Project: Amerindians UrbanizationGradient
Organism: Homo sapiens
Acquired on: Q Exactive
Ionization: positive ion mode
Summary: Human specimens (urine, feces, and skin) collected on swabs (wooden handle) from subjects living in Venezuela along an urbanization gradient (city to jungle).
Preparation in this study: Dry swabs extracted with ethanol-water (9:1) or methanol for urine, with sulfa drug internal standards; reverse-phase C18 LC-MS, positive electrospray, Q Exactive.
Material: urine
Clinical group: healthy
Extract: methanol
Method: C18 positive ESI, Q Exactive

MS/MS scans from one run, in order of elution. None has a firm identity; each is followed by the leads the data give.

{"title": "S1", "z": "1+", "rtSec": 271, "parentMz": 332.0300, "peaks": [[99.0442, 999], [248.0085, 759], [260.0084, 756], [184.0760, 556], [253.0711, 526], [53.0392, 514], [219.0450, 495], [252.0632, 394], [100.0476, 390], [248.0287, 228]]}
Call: Mass differences fit HPO3 to 252.0632. Small ions: 99.0442 C5H7O2+, 53.0392 C4H5+. Formula candidates: C17H9ClF2NO2+ (85% of fragment height).

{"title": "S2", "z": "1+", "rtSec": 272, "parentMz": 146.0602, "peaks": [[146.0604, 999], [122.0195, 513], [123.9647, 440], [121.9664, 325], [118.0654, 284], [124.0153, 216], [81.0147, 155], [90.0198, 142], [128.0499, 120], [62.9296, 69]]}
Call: Best ion formula, uncertain: C9H8NO+. Some main peaks are unassigned, so the spectrum may be mixed.

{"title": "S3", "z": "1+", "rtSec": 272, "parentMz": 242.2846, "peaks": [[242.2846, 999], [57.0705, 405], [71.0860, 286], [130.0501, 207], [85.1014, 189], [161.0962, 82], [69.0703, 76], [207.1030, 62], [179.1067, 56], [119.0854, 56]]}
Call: The ion is C16H36N+. A better scan would help confirm this. Estimated probability 0.96.
Annotated peaks: m/z 242.2846 C16H36N+ (precursor); m/z 85.1014 C6H13+; m/z 71.0860 C5H11+; m/z 69.0703 C5H9+; m/z 57.0705 C4H9+

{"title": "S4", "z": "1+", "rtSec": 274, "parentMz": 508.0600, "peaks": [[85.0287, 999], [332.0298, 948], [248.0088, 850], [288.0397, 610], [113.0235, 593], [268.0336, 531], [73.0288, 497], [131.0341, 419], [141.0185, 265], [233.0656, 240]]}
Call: Likely formula C20H17ClF3NO9 ([M+H]+, ion C20H18ClF3NO9+). Estimated probability 0.86.
Annotated peaks: m/z 332.0298 C14H10ClF3NO3+; m/z 233.0656 C9H13O7+; m/z 141.0185 C6H5O4+; m/z 131.0341 C5H7O4+; m/z 113.0235 C5H5O3+; m/z 85.0287 C4H5O2+; m/z 73.0288 C3H5O2+
Candidates for C20H17ClF3NO9 [M+H]+, with the chance of each: O=C1Nc2c(OC3OC(C(=O)O)C(O)C(O)C3O)cc(Cl)cc2C(C#CC2CC2)(C(F)(F)F)O1, p=0.47; O=C1Nc2cc(OC3OC(C(=O)O)C(O)C(O)C3O)c(Cl)cc2C(C#CC2CC2)(C(F)(F)F)O1 (in silico), p=0.03; other, p=0.50

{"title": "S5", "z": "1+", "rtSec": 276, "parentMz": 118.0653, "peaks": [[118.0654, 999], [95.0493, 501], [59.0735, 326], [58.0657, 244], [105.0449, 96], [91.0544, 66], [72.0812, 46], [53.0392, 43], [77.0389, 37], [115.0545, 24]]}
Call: The ion is C8H8N+.

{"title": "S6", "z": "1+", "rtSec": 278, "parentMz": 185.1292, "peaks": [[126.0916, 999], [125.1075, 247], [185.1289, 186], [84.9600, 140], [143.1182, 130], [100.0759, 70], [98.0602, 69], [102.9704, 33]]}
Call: Likely formula C9H16N2O2 ([M+H]+, ion C9H17N2O2+). Estimated probability 0.87.
Annotated peaks: m/z 185.1289 C9H17N2O2+ (precursor); m/z 143.1182 C7H15N2O+ loss of C2H2O; m/z 126.0916 C7H12NO+ loss of C2H5NO; m/z 125.1075 C7H13N2+ loss of C2H4O2; m/z 100.0759 C5H10NO+ loss of C4H7NO; m/z 98.0602 C5H8NO+ loss of C4H9NO
Candidates for C9H16N2O2 [M+H]+, with the chance of each: N-[3-(2-oxopyrrolidin-1-yl)propyl]acetamide, CC(=O)NCCCN1CCCC1=O, p=0.43; other, p=0.57

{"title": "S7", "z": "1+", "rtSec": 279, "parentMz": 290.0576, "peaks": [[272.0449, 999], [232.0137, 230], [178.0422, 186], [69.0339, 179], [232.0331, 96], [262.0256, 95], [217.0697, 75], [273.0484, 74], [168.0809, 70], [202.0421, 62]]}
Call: Small ions: 69.0339 C4H5O+.

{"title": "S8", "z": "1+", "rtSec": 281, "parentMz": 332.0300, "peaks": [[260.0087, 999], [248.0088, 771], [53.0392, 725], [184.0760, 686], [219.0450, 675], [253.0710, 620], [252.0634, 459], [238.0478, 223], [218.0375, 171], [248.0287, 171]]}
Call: Mass differences fit HPO3 to 252.0634. Small ions: 53.0392 C4H5+. Formula candidates: C12H15ClN3O2S2+ (93% of fragment height). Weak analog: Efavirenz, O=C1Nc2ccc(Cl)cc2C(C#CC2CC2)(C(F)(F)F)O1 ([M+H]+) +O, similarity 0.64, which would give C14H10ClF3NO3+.

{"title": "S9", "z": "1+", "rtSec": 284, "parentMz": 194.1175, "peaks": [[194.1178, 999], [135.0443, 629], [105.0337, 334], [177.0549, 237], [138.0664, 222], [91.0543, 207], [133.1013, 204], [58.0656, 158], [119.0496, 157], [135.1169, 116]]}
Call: Best ion formula, uncertain: C11H16NO2+. Estimated probability 0.57.
Annotated peaks: m/z 194.1178 C11H16NO2+ (precursor); m/z 135.1169 C10H15+ loss of CHNO2; m/z 135.0443 C8H7O2+ loss of C3H9N; m/z 133.1013 C10H13+ loss of CH3NO2; m/z 119.0496 C8H7O+ loss of C3H9NO; m/z 105.0337 C7H5O+ loss of C4H11NO; m/z 91.0543 C7H7+; m/z 58.0656 C3H8N+

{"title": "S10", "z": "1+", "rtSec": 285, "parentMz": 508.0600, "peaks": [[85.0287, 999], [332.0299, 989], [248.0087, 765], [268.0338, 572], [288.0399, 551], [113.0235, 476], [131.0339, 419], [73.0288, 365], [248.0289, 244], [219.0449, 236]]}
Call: Likely formula C20H17ClF3NO9 ([M+H]+, ion C20H18ClF3NO9+). Estimated probability 0.86.
Annotated peaks: m/z 332.0299 C14H10ClF3NO3+; m/z 131.0339 C5H7O4+; m/z 113.0235 C5H5O3+; m/z 85.0287 C4H5O2+; m/z 73.0288 C3H5O2+
Candidates for C20H17ClF3NO9 [M+H]+, with the chance of each: O=C1Nc2c(OC3OC(C(=O)O)C(O)C(O)C3O)cc(Cl)cc2C(C#CC2CC2)(C(F)(F)F)O1, p=0.47; O=C1Nc2cc(OC3OC(C(=O)O)C(O)C(O)C3O)c(Cl)cc2C(C#CC2CC2)(C(F)(F)F)O1 (in silico), p=0.03; other, p=0.50

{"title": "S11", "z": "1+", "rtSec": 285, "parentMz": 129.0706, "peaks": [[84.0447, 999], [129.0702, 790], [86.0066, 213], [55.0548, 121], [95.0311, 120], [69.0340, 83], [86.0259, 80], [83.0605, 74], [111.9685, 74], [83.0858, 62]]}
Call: Best ion formula, uncertain: C10H9+. Some main peaks are unassigned, so the spectrum may be mixed.

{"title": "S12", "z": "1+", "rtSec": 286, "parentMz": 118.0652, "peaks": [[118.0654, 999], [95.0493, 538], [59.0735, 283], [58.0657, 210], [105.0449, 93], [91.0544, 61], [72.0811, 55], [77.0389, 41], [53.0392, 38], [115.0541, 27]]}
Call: The ion is C8H8N+.

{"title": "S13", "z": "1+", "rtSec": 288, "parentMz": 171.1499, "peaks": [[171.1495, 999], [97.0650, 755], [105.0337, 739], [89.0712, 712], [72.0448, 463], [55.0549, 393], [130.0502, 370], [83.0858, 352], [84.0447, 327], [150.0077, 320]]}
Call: Likely formula C9H18N2O ([M+H]+, ion C9H19N2O+). A better scan would help confirm this. Estimated probability 0.87.
Annotated peaks: m/z 171.1495 C9H19N2O+ (precursor); m/z 97.0650 C6H9O+ loss of C3H10N2; m/z 89.0712 C3H9N2O+ loss of C6H10; m/z 84.0447 C4H6NO+ loss of C5H13N; m/z 83.0858 C6H11+ loss of C3H8N2O; m/z 72.0448 C3H6NO+ loss of C6H13N; m/z 55.0549 C4H7+

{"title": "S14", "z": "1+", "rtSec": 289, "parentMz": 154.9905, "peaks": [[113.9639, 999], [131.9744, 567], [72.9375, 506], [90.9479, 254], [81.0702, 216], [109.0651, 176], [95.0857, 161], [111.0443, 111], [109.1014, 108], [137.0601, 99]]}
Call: Reads as inorganic or metal-containing ion. Estimated probability 0.80.

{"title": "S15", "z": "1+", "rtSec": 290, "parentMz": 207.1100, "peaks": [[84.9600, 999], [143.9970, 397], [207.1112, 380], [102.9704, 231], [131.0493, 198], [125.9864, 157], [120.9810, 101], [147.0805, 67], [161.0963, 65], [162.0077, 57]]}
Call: Best ion formula, uncertain: C9H16N2NaO2+. Another ion of the same compound would help confirm this. Some main peaks are unassigned, so the spectrum may be mixed.

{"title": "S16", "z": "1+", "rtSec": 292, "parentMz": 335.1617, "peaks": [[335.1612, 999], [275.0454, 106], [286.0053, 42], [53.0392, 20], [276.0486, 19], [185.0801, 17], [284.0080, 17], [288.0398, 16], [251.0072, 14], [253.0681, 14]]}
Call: Small ions: 53.0392 C4H5+.

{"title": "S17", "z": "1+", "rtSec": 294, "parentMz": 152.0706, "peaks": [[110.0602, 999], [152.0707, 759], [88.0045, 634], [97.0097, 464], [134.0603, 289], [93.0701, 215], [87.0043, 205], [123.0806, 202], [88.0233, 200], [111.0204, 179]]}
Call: Likely formula C8H9NO2 ([M+H]+, ion C8H10NO2+).

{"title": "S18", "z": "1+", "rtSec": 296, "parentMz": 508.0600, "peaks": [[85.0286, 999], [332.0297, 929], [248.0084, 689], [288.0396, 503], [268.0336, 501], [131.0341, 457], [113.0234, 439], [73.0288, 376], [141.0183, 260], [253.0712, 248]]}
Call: Likely formula C20H17ClF3NO9 ([M+H]+, ion C20H18ClF3NO9+). Estimated probability 0.86.
Annotated peaks: m/z 332.0297 C14H10ClF3NO3+; m/z 141.0183 C6H5O4+; m/z 131.0341 C5H7O4+; m/z 113.0234 C5H5O3+; m/z 85.0286 C4H5O2+; m/z 73.0288 C3H5O2+
Candidates for C20H17ClF3NO9 [M+H]+, with the chance of each: O=C1Nc2c(OC3OC(C(=O)O)C(O)C(O)C3O)cc(Cl)cc2C(C#CC2CC2)(C(F)(F)F)O1, p=0.47; O=C1Nc2cc(OC3OC(C(=O)O)C(O)C(O)C3O)c(Cl)cc2C(C#CC2CC2)(C(F)(F)F)O1 (in silico), p=0.03; other, p=0.50

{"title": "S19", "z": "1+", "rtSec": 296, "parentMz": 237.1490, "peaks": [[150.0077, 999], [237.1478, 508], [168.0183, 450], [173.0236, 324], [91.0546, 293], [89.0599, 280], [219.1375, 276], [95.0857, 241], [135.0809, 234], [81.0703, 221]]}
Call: The ion is C14H21O3+. Estimated probability 1.00.
Annotated peaks: m/z 237.1478 C14H21O3+ (precursor); m/z 219.1375 C14H19O2+ loss of H2O; m/z 135.0809 C9H11O+; m/z 95.0857 C7H11+; m/z 91.0546 C7H7+; m/z 81.0703 C6H9+

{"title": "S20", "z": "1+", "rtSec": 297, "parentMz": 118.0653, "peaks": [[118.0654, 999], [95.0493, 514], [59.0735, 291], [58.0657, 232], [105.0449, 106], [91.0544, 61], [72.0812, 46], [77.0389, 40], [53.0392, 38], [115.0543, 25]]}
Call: The ion is C8H8N+.

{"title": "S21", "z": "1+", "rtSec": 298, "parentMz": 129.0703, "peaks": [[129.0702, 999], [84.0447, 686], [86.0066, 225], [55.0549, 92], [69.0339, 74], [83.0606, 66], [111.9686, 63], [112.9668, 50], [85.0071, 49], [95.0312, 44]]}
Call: Best ion formula, uncertain: C10H9+.

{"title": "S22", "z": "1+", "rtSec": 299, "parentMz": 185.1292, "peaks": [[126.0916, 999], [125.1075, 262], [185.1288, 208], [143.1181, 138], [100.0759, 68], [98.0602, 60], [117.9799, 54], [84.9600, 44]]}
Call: Likely formula C9H16N2O2 ([M+H]+, ion C9H17N2O2+). Estimated probability 0.88.
Annotated peaks: m/z 185.1288 C9H17N2O2+ (precursor); m/z 143.1181 C7H15N2O+ loss of C2H2O; m/z 126.0916 C7H12NO+ loss of C2H5NO; m/z 125.1075 C7H13N2+ loss of C2H4O2; m/z 100.0759 C5H10NO+ loss of C4H7NO; m/z 98.0602 C5H8NO+ loss of C4H9NO
Candidates for C9H16N2O2 [M+H]+, with the chance of each: N-[3-(2-oxopyrrolidin-1-yl)propyl]acetamide, CC(=O)NCCCN1CCCC1=O, p=0.43; other, p=0.57

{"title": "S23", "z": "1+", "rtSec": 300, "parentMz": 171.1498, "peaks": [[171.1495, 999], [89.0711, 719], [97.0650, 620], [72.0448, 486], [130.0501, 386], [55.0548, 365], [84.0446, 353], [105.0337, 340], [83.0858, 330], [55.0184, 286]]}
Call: Likely formula C9H18N2O ([M+H]+, ion C9H19N2O+). A better scan would help confirm this. Estimated probability 0.83.
Annotated peaks: m/z 171.1495 C9H19N2O+ (precursor); m/z 97.0650 C6H9O+ loss of C3H10N2; m/z 89.0711 C3H9N2O+ loss of C6H10; m/z 84.0446 C4H6NO+ loss of C5H13N; m/z 83.0858 C6H11+ loss of C3H8N2O; m/z 72.0448 C3H6NO+ loss of C6H13N; m/z 55.0548 C4H7+; m/z 55.0184 C3H3O+
Candidates for C9H18N2O [M+H]+, with the chance of each: 3-Cyclohexyl-1,1-dimethylurea, CN(C)C(=O)NC1CCCCC1, p=0.32; other, p=0.68

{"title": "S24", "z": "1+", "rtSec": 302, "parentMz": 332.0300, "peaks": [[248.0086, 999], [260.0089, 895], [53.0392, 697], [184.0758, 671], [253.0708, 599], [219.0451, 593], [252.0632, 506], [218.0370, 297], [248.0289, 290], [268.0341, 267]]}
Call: Mass differences fit HPO3 to 252.0632. Small ions: 53.0392 C4H5+. Formula candidates: C17H9ClF2NO2+ (85% of fragment height); C14H10ClF3NO3+ (92% of fragment height). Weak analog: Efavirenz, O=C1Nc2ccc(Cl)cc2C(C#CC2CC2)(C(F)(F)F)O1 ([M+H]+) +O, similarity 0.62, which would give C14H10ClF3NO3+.

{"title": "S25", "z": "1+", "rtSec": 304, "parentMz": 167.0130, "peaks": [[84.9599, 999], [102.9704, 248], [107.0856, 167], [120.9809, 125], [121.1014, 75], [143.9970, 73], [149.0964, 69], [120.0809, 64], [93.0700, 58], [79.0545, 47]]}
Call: Reads as inorganic or metal-containing ion. Estimated probability 0.80.

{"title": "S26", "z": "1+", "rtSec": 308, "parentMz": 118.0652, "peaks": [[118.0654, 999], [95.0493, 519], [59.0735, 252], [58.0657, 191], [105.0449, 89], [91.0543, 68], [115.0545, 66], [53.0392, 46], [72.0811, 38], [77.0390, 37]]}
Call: The ion is C8H8N+.

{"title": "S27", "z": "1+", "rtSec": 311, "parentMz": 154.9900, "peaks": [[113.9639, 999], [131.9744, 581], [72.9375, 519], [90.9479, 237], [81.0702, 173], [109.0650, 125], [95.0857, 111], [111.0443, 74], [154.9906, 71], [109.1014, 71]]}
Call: Probably not a sample metabolite as such: iron adduct ion, FeC4H7N2O+. Estimated probability 0.96.

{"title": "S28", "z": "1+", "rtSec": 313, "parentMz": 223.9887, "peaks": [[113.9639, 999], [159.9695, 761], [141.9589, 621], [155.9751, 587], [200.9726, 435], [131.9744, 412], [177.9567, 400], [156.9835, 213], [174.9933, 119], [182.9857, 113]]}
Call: Reads as inorganic or metal-containing ion. Estimated probability 0.80.

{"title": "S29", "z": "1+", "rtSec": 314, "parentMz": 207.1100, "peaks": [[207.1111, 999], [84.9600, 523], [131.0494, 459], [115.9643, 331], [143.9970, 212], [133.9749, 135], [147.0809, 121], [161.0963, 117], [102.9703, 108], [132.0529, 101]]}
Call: Best ion formula, uncertain: C9H16N2NaO2+. Another ion of the same compound would help confirm this. Some main peaks are unassigned, so the spectrum may be mixed.

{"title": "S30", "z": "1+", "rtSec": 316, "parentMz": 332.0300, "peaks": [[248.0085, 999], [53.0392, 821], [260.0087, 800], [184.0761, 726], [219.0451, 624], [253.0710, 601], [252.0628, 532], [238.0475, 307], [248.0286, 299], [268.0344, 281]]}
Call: Mass differences fit HPO3 to 252.0628. Small ions: 53.0392 C4H5+. Formula candidates: C14H10ClF3NO3+ (100% of fragment height). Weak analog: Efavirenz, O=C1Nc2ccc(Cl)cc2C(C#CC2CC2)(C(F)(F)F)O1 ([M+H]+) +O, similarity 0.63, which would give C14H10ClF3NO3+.

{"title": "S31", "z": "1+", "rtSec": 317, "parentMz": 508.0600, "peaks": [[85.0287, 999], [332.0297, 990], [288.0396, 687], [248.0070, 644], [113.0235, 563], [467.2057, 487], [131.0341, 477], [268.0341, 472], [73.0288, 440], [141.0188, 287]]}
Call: Likely formula C20H17ClF3NO9 ([M+H]+, ion C20H18ClF3NO9+). Estimated probability 0.85.
Annotated peaks: m/z 332.0297 C14H10ClF3NO3+; m/z 248.0070 C13H5ClF2N+; m/z 131.0341 C5H7O4+; m/z 113.0235 C5H5O3+; m/z 85.0287 C4H5O2+; m/z 73.0288 C3H5O2+
Candidates for C20H17ClF3NO9 [M+H]+, with the chance of each: O=C1Nc2c(OC3OC(C(=O)O)C(O)C(O)C3O)cc(Cl)cc2C(C#CC2CC2)(C(F)(F)F)O1, p=0.47; O=C1Nc2cc(OC3OC(C(=O)O)C(O)C(O)C3O)c(Cl)cc2C(C#CC2CC2)(C(F)(F)F)O1 (in silico), p=0.03; other, p=0.50

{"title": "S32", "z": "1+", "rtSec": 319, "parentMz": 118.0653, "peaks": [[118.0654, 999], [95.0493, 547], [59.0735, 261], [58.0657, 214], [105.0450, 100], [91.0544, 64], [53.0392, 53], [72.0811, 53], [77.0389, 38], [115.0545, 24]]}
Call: The ion is C8H8N+.

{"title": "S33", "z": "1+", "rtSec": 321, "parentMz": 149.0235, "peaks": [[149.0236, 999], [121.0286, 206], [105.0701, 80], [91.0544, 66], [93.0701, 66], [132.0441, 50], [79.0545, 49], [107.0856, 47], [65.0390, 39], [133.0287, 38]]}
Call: The ion is C8H5O3+.

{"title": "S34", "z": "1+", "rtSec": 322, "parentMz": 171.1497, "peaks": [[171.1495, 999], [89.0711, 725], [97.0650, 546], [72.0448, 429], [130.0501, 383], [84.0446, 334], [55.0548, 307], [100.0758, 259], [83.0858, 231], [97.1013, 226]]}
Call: Best ion formula, uncertain: C9H19N2O+. Estimated probability 0.65.
Annotated peaks: m/z 171.1495 C9H19N2O+ (precursor); m/z 100.0758 C5H10NO+ loss of C4H9N; m/z 97.1013 C7H13+ loss of C2H6N2O; m/z 97.0650 C6H9O+ loss of C3H10N2; m/z 89.0711 C3H9N2O+ loss of C6H10; m/z 84.0446 C4H6NO+ loss of C5H13N; m/z 83.0858 C6H11+ loss of C3H8N2O; m/z 72.0448 C3H6NO+ loss of C6H13N; m/z 55.0548 C4H7+
